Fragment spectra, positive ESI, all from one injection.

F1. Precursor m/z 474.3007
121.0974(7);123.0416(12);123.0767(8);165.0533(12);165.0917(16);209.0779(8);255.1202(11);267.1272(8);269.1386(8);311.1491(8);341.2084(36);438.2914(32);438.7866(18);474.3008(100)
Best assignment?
Unassigned. RT = 7.0 min

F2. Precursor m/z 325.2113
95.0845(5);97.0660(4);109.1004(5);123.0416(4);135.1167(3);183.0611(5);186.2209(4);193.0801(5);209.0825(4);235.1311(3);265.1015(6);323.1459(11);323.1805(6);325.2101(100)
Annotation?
Small ions: 135.1167 C10H15+. RT = 8.0 min

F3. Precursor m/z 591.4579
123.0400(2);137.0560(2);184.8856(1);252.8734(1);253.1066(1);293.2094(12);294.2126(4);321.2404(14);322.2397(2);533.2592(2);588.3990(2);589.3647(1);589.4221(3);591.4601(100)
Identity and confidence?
Ion formula probably C34H64NaO6+. A better scan would help confirm this. Estimated probability 0.74. RT = 8.2 min.
Peak formulas, by exact mass: 137.0560 = C6H10NaO2+ | 591.4601 = C34H64NaO6+ (precursor)
Chance of each structure for C34H64O6 [M+Na]+: 4,7-di(nonanoyloxy)heptyl nonanoate, CCCCCCCCC(=O)OCCCC(CCCOC(=O)CCCCCCCC)OC(=O)CCCCCCCC: 0.10 | none of these: 0.90

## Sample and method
Organism: Mus musculus
Instrument: maXis
Preparation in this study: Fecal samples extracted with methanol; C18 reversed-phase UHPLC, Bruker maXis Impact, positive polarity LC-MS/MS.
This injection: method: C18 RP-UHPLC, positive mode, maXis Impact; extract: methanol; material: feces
Study: SEED Mouse Fecal
Keywords: mouse, fecal, SEED
